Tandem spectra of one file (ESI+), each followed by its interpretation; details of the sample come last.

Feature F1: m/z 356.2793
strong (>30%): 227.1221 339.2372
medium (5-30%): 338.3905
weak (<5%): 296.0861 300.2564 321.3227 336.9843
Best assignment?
Best ion formula, uncertain: C20H38NO4+. A better scan would help confirm this. Much of the strong signal is not assigned to this ion. Retention time: 387 s.

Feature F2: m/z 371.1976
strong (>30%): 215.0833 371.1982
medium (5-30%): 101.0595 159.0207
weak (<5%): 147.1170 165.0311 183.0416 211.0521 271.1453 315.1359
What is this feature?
Likely metal adduct ion. Retention time: 394 s.

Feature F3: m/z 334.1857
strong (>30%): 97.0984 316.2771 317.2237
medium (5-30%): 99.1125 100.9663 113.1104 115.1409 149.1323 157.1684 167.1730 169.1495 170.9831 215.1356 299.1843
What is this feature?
Composition C15H28NO7+; not identified further. A better scan would help confirm this. Retention time: 409 s.

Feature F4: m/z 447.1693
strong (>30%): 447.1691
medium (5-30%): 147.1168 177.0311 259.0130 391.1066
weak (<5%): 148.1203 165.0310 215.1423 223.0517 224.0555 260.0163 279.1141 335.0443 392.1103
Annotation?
Precursor loses C4H8 to 391.1066. Small ions: 147.1168 C11H15+. Retention time: 407 s.

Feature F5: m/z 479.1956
strong (>30%): 117.0099 127.0155 [C2H8O4P+] 147.0206 [C5H8O3P+] 273.0288 [C7H15O7P2+]
medium (5-30%): 165.0312 [C5H10O4P+] 179.0467 [C6H12O4P+] 195.0417 [C6H12O5P+] 209.0574 [C7H14O5P+] 211.0520 [C10H12O3P+] 227.0679 243.0183 [C6H13O6P2+] 323.1769 [C18H28O3P+] 353.1876 [C19H30O4P+] 479.1924 [C21H37O8P2+ precursor]
Identity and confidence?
Likely formula C21H36O8P2 ([M+H]+, ion C21H37O8P2+). Retention time: 388 s.
Candidates for C21H36O8P2 [M+H]+, with the chance of each: COP(=O)(OC)OCC1(CO)COP(Oc2ccc(C(C)(C)C)cc2C(C)(C)C)OC1 (in silico) (13%) | something else (87%)

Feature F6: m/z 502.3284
strong (>30%): 502.3292 [C26H49NO6P+ precursor]
medium (5-30%): 443.2563 [C23H40O6P+ (C3H9N lost)]
weak (<5%): 95.0854 124.9999 [C2H6O4P+] 163.0157 [C5H8O4P+] 181.0262 [C5H10O5P+] 184.0735 [C5H15NO4P+] 263.2369 307.2635 361.2742 444.2598
Which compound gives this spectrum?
Best ion formula, uncertain: C26H49NO6P+. Retention time: 413 s.

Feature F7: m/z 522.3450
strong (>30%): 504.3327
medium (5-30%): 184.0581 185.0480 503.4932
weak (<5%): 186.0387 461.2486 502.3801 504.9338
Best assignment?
Ranked ion formulas (unconfirmed): C26H52NO7S+ 0.49. Retention time: 420 s.

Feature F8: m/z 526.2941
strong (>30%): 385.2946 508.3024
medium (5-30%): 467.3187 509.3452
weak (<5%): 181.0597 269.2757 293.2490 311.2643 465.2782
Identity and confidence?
Best ion formula, uncertain: C30H36N7O2+. A better scan would help confirm this. Retention time: 406 s.

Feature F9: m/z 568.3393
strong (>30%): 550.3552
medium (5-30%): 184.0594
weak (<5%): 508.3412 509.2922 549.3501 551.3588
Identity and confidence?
Composition C30H51NO7P+; not identified further. A better scan would help confirm this. Much of the strong signal is not assigned to this ion. Retention time: 402 s.

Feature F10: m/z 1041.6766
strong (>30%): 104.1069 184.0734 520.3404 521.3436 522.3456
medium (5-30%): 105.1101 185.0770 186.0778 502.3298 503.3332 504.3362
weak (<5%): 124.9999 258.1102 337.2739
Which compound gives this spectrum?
Best ion formula, uncertain: C52H101N2O14P2+. The selected precursor is its M+2 isotope peak. Retention time: 413 s.

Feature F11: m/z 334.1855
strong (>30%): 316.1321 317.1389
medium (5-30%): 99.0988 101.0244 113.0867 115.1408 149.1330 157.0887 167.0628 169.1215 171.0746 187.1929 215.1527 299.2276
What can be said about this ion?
Composition C15H28NO7+; not identified further. A better scan would help confirm this. Retention time: 387 s.

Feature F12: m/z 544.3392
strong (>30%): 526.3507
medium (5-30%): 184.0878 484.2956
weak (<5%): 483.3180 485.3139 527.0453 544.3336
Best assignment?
Composition C28H51NO7P+; not identified further. A better scan would help confirm this. Much of the strong signal is not assigned to this ion. Retention time: 401 s.

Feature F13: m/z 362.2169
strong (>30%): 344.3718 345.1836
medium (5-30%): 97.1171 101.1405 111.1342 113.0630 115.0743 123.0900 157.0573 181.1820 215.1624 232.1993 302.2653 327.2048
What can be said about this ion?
Composition C17H32NO7+; not identified further. A better scan would help confirm this. Retention time: 397 s.

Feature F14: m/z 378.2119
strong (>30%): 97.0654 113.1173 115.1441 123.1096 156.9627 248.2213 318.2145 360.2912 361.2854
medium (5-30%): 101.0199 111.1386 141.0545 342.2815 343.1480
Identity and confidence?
Small ions: 141.0545 C7H9O3+, 97.0654 C6H9O+. Retention time: 390 s.

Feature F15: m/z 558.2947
strong (>30%): 104.1068 [C5H14NO+] 499.2216 [C23H41KO7P+ (C3H9N lost)]
medium (5-30%): 319.1942 558.2900 [C26H50KNO7P+ precursor]
weak (<5%): 162.9557 283.2641 443.1867 455.1861 502.2606
What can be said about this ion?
Probably LPC 18:2, C26H50NO7P, as [M+K]+. Another ion of the same compound would help confirm this. Retention time: 417 s.

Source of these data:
Organism or sample type: Homo sapiens
Instrument: LTQ Velos ETD
Sample metadata: material: blood plasma; method: LC-MS/MS lipidomics positive mode; clinical group: reference population, no known metabolic disease
Study: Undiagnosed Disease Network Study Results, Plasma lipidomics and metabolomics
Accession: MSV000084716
